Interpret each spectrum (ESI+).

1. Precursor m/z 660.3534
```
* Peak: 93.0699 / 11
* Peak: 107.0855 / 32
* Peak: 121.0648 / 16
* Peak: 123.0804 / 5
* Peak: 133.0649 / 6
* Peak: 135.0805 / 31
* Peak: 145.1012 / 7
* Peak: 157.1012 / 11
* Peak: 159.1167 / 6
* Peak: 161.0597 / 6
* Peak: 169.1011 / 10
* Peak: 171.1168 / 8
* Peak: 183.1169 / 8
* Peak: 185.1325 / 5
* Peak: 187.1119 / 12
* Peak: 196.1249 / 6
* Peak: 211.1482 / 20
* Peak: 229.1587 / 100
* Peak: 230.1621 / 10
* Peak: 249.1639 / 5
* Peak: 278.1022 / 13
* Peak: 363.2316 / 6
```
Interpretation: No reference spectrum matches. Candidate ion formulas, none certain: C39H50NO8+ (96% of fragment height). Small ions: 171.1168 C13H15+, 169.1011 C13H13+, 159.1167 C12H15+, 157.1012 C12H13+, 145.1012 C11H13+, 135.0805 C9H11O+, 123.0804 C8H11O+, 121.0648 C8H9O+, 107.0855 C8H11+, 93.0699 C7H9+. Observed at 373 s.

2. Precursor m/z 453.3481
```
* Peak: 57.0702 / 3
* Peak: 67.0544 / 12 C5H7+
* Peak: 69.0700 / 3
* Peak: 71.0856 / 2
* Peak: 81.0700 / 18 C6H9+
* Peak: 83.0856 / 3
* Peak: 85.1012 / 2
* Peak: 95.0856 / 18 C7H11+
* Peak: 107.0856 / 2
* Peak: 109.1013 / 7 C8H13+
* Peak: 121.1014 / 2
* Peak: 123.1169 / 5 C9H15+
* Peak: 135.1169 / 2
* Peak: 137.1327 / 4 C10H17+
* Peak: 173.1327 / 2
* Peak: 175.1231 / 100 C11H15N2+
* Peak: 176.1266 / 8
* Peak: 209.1540 / 2
* Peak: 279.2319 / 10 C18H31O2+
* Peak: 282.2789 / 2
* Peak: 313.2737 / 21
* Peak: 453.3470 / 3 C29H45N2O2+ (precursor)
```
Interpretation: Ion formula probably C29H45N2O2+. A better scan would help confirm this. Observed at 375 s.

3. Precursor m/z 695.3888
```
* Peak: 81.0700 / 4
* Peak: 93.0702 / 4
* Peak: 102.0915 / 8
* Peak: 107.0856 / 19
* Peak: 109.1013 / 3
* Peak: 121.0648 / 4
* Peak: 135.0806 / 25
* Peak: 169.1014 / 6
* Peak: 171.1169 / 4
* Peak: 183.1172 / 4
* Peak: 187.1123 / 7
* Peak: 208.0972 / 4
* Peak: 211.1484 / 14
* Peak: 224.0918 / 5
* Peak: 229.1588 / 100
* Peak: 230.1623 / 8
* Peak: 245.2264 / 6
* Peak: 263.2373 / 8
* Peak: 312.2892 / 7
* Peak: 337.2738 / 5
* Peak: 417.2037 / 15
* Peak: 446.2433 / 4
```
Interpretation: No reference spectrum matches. No formula scored well. Small ions: 169.1014 C13H13+, 135.0806 C9H11O+, 107.0856 C8H11+, 102.0915 C5H12NO+. Observed at 375 s.

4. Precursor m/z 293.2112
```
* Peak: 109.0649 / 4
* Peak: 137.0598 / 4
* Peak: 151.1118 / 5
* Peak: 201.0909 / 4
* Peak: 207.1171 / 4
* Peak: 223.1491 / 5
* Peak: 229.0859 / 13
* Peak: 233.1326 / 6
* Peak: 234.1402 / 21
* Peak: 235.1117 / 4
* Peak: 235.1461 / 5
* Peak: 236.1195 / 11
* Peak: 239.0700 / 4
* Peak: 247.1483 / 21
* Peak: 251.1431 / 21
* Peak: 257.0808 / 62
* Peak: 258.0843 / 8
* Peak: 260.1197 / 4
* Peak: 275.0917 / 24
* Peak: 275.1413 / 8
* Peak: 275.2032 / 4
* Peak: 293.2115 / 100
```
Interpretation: Ion formula probably C18H29O3+. Much of the strong signal is not assigned to this ion. Observed at 376 s.

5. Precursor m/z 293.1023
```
* Peak: 95.0856 / 6 C7H11+
* Peak: 109.0649 / 5 C7H9O+
* Peak: 137.0598 / 7 C8H9O2+
* Peak: 201.0913 / 7 C13H13O2+
* Peak: 207.1171 / 6
* Peak: 213.0911 / 5 C14H13O2+
* Peak: 223.1488 / 7
* Peak: 229.0860 / 23 C14H13O3+
* Peak: 233.1327 / 9
* Peak: 234.1403 / 29
* Peak: 235.1122 / 6
* Peak: 235.1468 / 5
* Peak: 236.1195 / 16
* Peak: 239.0700 / 6 C15H11O3+
* Peak: 247.1482 / 29
* Peak: 251.1433 / 31
* Peak: 257.0809 / 100 C15H13O4+
* Peak: 258.0846 / 8
* Peak: 260.1198 / 6
* Peak: 275.0917 / 37 C15H15O5+
* Peak: 275.1413 / 11
* Peak: 275.2037 / 6
```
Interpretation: Tentatively Altenuene, COc1cc(O)c2c(c1)C1=CC(O)C(O)CC1(C)OC2=O (C15H16O6, [M+H]+). Observed at 377 s.
Structure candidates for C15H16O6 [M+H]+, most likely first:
Altenuene, COc1cc(O)c2c(c1)C1=CC(O)C(O)CC1(C)OC2=O 58%
not listed 42%

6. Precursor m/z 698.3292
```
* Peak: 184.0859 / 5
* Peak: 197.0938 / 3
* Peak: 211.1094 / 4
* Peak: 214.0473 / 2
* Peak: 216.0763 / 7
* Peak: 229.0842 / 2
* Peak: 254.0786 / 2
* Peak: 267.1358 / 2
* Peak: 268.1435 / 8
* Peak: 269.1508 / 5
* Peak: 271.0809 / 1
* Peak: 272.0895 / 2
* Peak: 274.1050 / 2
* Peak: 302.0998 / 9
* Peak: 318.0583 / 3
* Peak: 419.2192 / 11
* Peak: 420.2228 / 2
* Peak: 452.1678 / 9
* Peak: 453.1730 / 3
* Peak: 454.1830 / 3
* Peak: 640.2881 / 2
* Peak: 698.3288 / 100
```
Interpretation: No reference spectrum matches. Candidate ion formulas, none certain: C34H53NO12P+ (96% of fragment height). Observed at 378 s.

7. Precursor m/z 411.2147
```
* Peak: 69.0701 / 3 C5H9+
* Peak: 81.0700 / 2 C6H9+
* Peak: 83.0103 / 4 C2H4NaO2+
* Peak: 95.0856 / 3 C7H11+
* Peak: 105.0700 / 6 C8H9+
* Peak: 107.0857 / 3 C8H11+
* Peak: 109.1010 / 2 C8H13+
* Peak: 119.0855 / 2 C9H11+
* Peak: 143.0854 / 2 C11H11+
* Peak: 147.1168 / 8 C11H15+
* Peak: 163.0366 / 14 C7H8NaO3+
* Peak: 182.1178 / 9
* Peak: 213.1637 / 2 C16H21+
* Peak: 214.1075 / 15
* Peak: 227.1430 / 4 C16H19O+
* Peak: 269.1896 / 3 C19H25O+
* Peak: 271.1670 / 44 C16H24NaO2+
* Peak: 272.1703 / 5
* Peak: 350.2548 / 3
* Peak: 351.1934 / 6 C21H28NaO3+
* Peak: 394.2742 / 4
* Peak: 411.2129 / 100 C23H32NaO5+ (precursor)
```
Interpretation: C23H32NaO5+; most likely C23H32O5 as [M+Na]+. No structure assigned. Observed at 380 s.
Structure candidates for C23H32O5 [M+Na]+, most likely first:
Tricycloalternarene b, CC(=O)OCC(C)=CCCC(C)C1=CCC2(C)OC3=C(CC12)C(=O)C(O)CC3 11%
not listed 89%

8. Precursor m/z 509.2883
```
* Peak: 67.0544 / 14 C5H7+
* Peak: 69.0700 / 62 C5H9+
* Peak: 81.0700 / 20 C6H9+
* Peak: 93.0700 / 39 C7H9+
* Peak: 95.0855 / 45 C7H11+
* Peak: 107.0857 / 17 C8H11+
* Peak: 109.1011 / 14 C8H13+
* Peak: 121.1010 / 11 C9H13+
* Peak: 135.0804 / 27 C9H11O+
* Peak: 139.0754 / 28 C8H11O2+
* Peak: 145.1010 / 13 C11H13+
* Peak: 161.0959 / 12 C11H13O+
* Peak: 177.0895 / 35
* Peak: 201.1277 / 12 C14H17O+
* Peak: 207.0991 / 19
* Peak: 213.1275 / 14 C15H17O+
* Peak: 337.2737 / 73
* Peak: 338.2769 / 12
* Peak: 403.2617 / 15 C28H35O2+
* Peak: 439.2143 / 12
* Peak: 463.2847 / 14 C30H39O4+
* Peak: 509.2920 / 100 C31H41O6+ (precursor)
```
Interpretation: The ion is C31H41O6+. Observed at 381 s.

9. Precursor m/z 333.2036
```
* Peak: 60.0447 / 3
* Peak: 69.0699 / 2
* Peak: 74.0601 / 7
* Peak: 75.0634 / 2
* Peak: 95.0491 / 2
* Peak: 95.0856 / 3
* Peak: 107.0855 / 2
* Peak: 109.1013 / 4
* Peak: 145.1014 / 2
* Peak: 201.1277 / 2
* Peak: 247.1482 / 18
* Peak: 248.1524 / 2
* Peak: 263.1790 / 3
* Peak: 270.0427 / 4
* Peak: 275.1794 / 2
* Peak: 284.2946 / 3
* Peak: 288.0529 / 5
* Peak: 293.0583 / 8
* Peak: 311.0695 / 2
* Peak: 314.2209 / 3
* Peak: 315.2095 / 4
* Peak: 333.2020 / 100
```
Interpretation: Ion formula probably C18H30NaO4+. A better scan would help confirm this. Observed at 382 s.

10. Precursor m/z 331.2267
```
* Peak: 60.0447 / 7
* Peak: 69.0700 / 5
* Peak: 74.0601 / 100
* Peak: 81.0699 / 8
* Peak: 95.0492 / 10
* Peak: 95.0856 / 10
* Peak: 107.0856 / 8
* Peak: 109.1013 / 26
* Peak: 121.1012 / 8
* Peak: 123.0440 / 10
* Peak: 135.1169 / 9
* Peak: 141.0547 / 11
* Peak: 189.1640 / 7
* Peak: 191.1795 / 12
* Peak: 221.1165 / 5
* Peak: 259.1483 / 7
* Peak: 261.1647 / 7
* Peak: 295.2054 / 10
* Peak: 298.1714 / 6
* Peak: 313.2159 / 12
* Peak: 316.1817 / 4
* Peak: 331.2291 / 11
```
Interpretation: The ion is C21H31O3+. Observed at 385 s.

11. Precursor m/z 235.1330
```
* Peak: 105.0699 / 5 C8H9+
* Peak: 119.0856 / 7 C9H11+
* Peak: 131.0856 / 5 C10H11+
* Peak: 139.0390 / 6 C7H7O3+
* Peak: 142.0777 / 5 C11H10+•
* Peak: 147.0805 / 5 C10H11O+
* Peak: 147.1169 / 8 C11H15+
* Peak: 157.1012 / 12 C12H13+
* Peak: 159.1168 / 15 C12H15+
* Peak: 161.0961 / 8 C11H13O+
* Peak: 175.0756 / 6 C11H11O2+
* Peak: 175.1118 / 16 C12H15O+
* Peak: 176.1195 / 5 C12H16O+•
* Peak: 179.1067 / 6 C11H15O2+
* Peak: 185.0961 / 10 C13H13O+
* Peak: 189.0912 / 5 C12H13O2+
* Peak: 189.1274 / 11 C13H17O+
* Peak: 191.1431 / 6 C13H19O+
* Peak: 193.1224 / 7 C12H17O2+
* Peak: 203.1067 / 10 C13H15O2+
* Peak: 217.0859 / 15
* Peak: 235.1325 / 100 C14H19O3+ (precursor)
```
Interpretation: C14H19O3+; most likely C14H18O3 as [M+H]+. No structure assigned. Observed at 386 s.
Structure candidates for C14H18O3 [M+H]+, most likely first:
Phomenin B, CC=C(C)C=C(C)c1cc(OC)c(C)c(=O)o1 28%
CC=C(C)C=C(C)c1oc(=O)cc(OC)c1C 14%
CCC=C(C)C=Cc1cc(OC)c(C)c(=O)o1 4%
not listed 54%

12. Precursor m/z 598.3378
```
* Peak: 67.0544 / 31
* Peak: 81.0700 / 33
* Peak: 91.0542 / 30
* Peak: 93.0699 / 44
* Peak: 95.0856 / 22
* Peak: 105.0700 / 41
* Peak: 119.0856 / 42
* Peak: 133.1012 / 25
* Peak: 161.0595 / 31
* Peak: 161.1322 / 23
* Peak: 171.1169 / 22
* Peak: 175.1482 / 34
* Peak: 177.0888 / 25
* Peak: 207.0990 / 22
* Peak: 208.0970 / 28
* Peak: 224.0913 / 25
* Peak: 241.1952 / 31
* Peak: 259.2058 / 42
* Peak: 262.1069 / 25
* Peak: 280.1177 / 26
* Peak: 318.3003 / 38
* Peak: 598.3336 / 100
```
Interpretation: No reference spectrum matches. Candidate ion formulas, none certain: C34H48NO8+ (95% of fragment height). Assuming C34H48NO8+: peaks explained: 318.3003 C18H40NO3+, 280.1177 C14H18NO5+, 262.1069 C14H16NO4+, 259.2058 C18H27O+, 241.1952 C18H25+, 224.0913 C11H14NO4+, 208.0970 C11H14NO3+, 175.1482 C13H19+, 171.1169 C13H15+, 161.1322 C12H17+, 161.0595 C10H9O2+, 133.1012 C10H13+, 119.0856 C9H11+, 105.0700 C8H9+, 95.0856 C7H11+, 93.0699 C7H9+, 91.0542 C7H7+, 81.0700 C6H9+, 67.0544 C5H7+. Observed at 386 s.

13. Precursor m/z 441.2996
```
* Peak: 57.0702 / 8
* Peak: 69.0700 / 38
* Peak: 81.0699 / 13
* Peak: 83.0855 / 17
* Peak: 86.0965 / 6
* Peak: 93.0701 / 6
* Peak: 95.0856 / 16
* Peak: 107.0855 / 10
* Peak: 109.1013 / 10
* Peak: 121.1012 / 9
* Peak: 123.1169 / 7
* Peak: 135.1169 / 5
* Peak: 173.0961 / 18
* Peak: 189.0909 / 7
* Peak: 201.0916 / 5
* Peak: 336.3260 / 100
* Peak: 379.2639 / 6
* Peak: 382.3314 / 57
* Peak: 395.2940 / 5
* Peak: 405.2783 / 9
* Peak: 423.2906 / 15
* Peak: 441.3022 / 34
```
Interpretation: The ion is C28H41O4+. A better scan would help confirm this. Observed at 386 s.

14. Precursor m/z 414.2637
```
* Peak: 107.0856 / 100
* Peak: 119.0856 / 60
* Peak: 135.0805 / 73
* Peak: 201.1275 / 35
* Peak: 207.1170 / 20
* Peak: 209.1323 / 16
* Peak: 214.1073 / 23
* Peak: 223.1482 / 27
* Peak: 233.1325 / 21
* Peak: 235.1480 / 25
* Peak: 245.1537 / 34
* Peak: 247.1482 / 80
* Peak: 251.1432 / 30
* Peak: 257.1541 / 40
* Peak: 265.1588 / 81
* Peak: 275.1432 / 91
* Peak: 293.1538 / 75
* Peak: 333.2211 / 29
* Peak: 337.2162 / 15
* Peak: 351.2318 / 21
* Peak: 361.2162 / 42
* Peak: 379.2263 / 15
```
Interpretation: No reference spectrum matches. Candidate ion formulas, none certain: C25H36NO4+ (76% of fragment height). Mass differences fit H2O + NH3 to 379.2263. Small ions: 135.0805 C9H11O+, 119.0856 C9H11+, 107.0856 C8H11+. Observed at 387 s.

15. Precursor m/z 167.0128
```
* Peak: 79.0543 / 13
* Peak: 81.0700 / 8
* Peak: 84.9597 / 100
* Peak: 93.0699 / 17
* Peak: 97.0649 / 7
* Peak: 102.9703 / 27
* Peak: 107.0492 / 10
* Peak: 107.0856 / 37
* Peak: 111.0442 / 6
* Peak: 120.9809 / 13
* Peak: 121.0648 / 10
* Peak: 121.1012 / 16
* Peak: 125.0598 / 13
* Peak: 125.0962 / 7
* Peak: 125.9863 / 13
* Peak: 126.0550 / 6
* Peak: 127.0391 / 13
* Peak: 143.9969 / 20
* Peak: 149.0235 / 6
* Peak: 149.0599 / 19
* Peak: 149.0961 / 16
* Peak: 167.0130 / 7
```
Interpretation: Reads as calcium adduct ion (CaC5H7N2O2+). Observed at 388 s.

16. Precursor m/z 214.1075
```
* Peak: 57.0702 / 9 C4H9+
* Peak: 69.0700 / 1
* Peak: 81.0699 / 2
* Peak: 85.0648 / 6 C5H9O+
* Peak: 86.0964 / 5 C5H12N+
* Peak: 88.0757 / 3
* Peak: 95.0856 / 2
* Peak: 102.0187 / 2
* Peak: 129.0909 / 2
* Peak: 140.0342 / 2
* Peak: 143.0855 / 2
* Peak: 144.1019 / 1
* Peak: 145.1011 / 4
* Peak: 149.9405 / 2
* Peak: 154.0863 / 3
* Peak: 157.1011 / 2
* Peak: 171.1165 / 3
* Peak: 172.0968 / 100 C8H14NO3+
* Peak: 173.1003 / 5
* Peak: 173.1324 / 3
* Peak: 196.0969 / 3
* Peak: 214.1073 / 25 C10H16NO4+ (precursor)
```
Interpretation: C10H16NO4+; most likely C10H15NO4 as [M+H]+. No structure assigned. Observed at 389 s.

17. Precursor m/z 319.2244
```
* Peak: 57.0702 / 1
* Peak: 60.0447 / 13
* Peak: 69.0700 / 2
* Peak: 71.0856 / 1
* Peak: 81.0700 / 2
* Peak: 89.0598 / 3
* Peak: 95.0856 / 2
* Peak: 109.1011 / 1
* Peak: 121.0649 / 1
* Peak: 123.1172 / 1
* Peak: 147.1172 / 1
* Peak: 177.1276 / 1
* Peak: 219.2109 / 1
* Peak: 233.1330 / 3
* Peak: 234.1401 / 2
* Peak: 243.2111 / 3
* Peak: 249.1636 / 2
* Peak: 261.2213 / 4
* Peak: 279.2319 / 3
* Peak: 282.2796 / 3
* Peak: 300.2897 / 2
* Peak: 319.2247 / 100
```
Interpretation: The ion is C18H32NaO3+. Another ion of the same compound would help confirm this. Observed at 389 s.

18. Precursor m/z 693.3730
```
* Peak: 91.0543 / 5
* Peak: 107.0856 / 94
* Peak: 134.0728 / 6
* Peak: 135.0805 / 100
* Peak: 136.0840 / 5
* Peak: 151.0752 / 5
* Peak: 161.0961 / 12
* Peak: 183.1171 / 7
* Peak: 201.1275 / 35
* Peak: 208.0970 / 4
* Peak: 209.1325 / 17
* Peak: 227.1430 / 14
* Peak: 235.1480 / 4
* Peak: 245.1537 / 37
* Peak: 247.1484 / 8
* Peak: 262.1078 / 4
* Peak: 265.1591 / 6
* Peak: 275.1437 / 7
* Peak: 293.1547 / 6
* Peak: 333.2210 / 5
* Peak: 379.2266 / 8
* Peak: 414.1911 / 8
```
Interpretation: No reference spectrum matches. No formula scored well. Small ions: 135.0805 C9H11O+, 107.0856 C8H11+. Observed at 389 s.

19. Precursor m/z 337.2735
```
* Peak: 55.0546 / 15 C4H7+
* Peak: 57.0338 / 14 C3H5O+
* Peak: 67.0544 / 32 C5H7+
* Peak: 69.0700 / 28 C5H9+
* Peak: 79.0543 / 8 C6H7+
* Peak: 81.0699 / 45 C6H9+
* Peak: 83.0855 / 19 C6H11+
* Peak: 91.0542 / 6 C7H7+
* Peak: 93.0699 / 12 C7H9+
* Peak: 95.0855 / 40 C7H11+
* Peak: 97.1012 / 12 C7H13+
* Peak: 105.0700 / 6 C8H9+
* Peak: 107.0855 / 11 C8H11+
* Peak: 109.1012 / 20 C8H13+
* Peak: 119.0855 / 7 C9H11+
* Peak: 121.1012 / 10 C9H13+
* Peak: 123.1168 / 11 C9H15+
* Peak: 133.1012 / 9 C10H13+
* Peak: 147.1169 / 6 C11H15+
* Peak: 209.1323 / 6
* Peak: 240.9672 / 7
* Peak: 337.2741 / 100 C21H37O3+ (precursor)
```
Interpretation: Likely the lipid MG 18:2 (C21H38O4, [M+H-H2O]+). Observed at 390 s.

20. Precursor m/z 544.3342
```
* Peak: 57.0702 / 5 C4H9+
* Peak: 67.0544 / 4 C5H7+
* Peak: 69.0700 / 16 C5H9+
* Peak: 81.0700 / 6 C6H9+
* Peak: 83.0856 / 9 C6H11+
* Peak: 86.0965 / 35 C5H12N+
* Peak: 88.0393 / 5 C3H6NO2+
* Peak: 95.0856 / 7 C7H11+
* Peak: 97.1013 / 5 C7H13+
* Peak: 107.0856 / 4
* Peak: 109.1012 / 5 C8H13+
* Peak: 121.1013 / 5 C9H13+
* Peak: 134.0448 / 12 C4H8NO4+
* Peak: 135.1169 / 4 C10H15+
* Peak: 146.9818 / 100 C2H5NaO4P+
* Peak: 188.0089 / 4
* Peak: 339.2894 / 33 C21H39O3+
* Peak: 340.2918 / 5
* Peak: 393.3155 / 5
* Peak: 485.2641 / 58 C23H43NaO7P+
* Peak: 486.2678 / 7
* Peak: 544.3384 / 43 C26H52NNaO7P+ (precursor)
```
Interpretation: Likely the lipid LPC 18:1 (C26H52NO7P, [M+Na]+). Observed at 391 s.

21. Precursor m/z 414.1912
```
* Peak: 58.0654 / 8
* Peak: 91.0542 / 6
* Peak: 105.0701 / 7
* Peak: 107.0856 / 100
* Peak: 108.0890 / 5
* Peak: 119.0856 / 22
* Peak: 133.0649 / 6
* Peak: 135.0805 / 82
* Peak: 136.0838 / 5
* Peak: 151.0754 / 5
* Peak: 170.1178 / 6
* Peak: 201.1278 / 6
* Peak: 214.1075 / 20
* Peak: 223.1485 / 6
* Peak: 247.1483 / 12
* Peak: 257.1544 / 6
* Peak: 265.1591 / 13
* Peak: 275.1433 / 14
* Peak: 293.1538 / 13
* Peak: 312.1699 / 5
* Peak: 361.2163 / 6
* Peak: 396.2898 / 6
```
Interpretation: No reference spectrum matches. Candidate ion formulas, none certain: C23H28NO6+ (87% of fragment height). Assuming C23H28NO6+: fragment formulas: 293.1538 C20H21O2+, 275.1433 C20H19O+, 265.1591 C19H21O+, 257.1544 C17H21O2+, 247.1483 C19H19+, 223.1485 C17H19+, 214.1075 C10H16NO4+, 201.1278 C14H17O+, 170.1178 C9H16NO2+, 151.0754 C9H11O2+, 135.0805 C9H11O+, 133.0649 C9H9O+, 119.0856 C9H11+, 107.0856 C8H11+, 105.0701 C8H9+, 91.0542 C7H7+, 58.0654 C3H8N+. Observed at 391 s.

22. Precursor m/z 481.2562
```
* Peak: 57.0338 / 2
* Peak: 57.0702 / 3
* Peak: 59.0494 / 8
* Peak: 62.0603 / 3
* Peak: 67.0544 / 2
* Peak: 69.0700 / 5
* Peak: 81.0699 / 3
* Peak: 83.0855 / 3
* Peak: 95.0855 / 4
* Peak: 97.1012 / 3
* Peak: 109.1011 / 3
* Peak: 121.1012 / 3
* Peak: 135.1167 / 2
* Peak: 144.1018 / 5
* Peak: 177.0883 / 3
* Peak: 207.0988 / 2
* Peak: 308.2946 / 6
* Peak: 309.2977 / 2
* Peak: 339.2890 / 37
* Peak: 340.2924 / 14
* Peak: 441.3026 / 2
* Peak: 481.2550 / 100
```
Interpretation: The ion is C27H38NaO6+. Another ion of the same compound would help confirm this. Observed at 393 s.

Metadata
Source: Alternaria
Acquired on: Q Exactive
Study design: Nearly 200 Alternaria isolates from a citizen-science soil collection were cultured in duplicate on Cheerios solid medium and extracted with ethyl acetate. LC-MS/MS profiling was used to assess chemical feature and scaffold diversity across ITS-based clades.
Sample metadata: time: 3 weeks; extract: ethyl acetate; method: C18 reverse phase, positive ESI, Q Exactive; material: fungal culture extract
Title: Chemical and Genetic Fungal Diversity
